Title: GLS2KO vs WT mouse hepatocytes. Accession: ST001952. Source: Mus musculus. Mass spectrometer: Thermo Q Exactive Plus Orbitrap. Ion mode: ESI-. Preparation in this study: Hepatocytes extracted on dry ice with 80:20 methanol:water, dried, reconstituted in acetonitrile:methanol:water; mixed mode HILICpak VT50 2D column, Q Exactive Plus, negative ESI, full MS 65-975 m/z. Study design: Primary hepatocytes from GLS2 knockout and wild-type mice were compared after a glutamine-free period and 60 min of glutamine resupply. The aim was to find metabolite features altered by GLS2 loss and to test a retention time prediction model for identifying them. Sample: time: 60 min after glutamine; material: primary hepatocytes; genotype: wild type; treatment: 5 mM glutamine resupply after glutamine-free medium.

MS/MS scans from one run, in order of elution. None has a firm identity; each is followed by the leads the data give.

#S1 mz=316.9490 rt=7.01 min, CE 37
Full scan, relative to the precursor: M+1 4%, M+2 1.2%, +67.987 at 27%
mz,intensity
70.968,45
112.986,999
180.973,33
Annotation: Reads as inorganic or metal-containing ion.

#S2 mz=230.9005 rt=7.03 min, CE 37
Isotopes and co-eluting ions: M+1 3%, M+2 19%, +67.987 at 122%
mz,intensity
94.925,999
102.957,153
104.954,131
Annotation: Reads as inorganic or metal-containing ion.

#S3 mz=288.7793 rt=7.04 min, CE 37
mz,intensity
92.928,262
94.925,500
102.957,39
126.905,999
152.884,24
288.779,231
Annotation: Reads as inorganic or metal-containing ion.

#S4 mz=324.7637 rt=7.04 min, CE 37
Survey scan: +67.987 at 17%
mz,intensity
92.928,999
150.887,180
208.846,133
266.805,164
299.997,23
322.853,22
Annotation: Reads as inorganic or metal-containing ion.

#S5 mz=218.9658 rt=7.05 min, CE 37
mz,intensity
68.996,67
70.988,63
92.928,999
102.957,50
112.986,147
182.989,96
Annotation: Reads as inorganic or metal-containing ion. The spectrum may be mixed.

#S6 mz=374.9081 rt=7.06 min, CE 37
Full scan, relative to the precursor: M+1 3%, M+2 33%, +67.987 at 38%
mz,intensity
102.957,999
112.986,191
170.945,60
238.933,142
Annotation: Likely salt cluster ion: C5H5O10ClNa5-.

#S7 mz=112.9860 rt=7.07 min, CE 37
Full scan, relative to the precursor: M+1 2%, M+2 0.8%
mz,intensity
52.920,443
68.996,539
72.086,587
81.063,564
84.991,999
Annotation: Ion C2F3O2-, likely [M-H]- of C2HF3O2; structure open. Some main peaks are unassigned, so the spectrum may be mixed.

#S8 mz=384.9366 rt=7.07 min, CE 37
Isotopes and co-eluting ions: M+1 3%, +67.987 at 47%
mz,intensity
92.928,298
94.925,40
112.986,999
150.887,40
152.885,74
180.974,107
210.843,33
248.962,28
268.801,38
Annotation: Reads as inorganic or metal-containing ion.

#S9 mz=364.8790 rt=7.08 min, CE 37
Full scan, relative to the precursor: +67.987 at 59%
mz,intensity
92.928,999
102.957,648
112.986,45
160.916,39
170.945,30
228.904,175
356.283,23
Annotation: Reads as inorganic or metal-containing ion.

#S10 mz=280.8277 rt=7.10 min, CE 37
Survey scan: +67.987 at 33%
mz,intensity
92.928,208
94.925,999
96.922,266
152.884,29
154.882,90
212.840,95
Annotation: Reads as inorganic or metal-containing ion.

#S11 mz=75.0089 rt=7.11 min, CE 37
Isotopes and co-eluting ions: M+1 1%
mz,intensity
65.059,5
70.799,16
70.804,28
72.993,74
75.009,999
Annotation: The ion is C2H3O3-. This scan alone may not settle the call.

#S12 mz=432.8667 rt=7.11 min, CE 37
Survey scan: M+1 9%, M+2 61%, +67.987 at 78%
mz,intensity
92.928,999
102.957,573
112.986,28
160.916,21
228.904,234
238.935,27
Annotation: Reads as inorganic or metal-containing ion.

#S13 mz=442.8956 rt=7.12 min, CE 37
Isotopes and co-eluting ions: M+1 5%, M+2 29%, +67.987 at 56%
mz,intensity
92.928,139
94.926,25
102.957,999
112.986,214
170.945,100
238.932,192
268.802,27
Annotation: Reads as inorganic or metal-containing ion.

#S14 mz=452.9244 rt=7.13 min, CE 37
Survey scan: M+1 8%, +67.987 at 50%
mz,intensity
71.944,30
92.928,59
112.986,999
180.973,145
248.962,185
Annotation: Reads as inorganic or metal-containing ion.

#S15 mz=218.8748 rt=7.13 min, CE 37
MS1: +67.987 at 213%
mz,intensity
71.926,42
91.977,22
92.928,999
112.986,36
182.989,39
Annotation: Reads as inorganic or metal-containing ion.

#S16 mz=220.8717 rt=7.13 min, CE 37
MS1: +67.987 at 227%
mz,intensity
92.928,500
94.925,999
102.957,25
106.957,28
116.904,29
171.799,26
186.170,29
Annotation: Reads as inorganic or metal-containing ion.

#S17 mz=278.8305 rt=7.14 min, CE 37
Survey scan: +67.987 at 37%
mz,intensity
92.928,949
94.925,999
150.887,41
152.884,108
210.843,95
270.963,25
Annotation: Reads as inorganic or metal-containing ion.

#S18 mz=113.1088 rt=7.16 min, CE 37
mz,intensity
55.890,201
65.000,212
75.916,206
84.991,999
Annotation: Ion formula probably C6H13N2-. Some main peaks are unassigned, so the spectrum may be mixed. The spectrum may be mixed.

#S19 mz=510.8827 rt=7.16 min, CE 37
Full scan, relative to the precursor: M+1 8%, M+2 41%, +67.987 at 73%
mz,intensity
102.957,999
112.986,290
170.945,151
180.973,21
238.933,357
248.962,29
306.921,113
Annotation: Reads as inorganic or metal-containing ion.
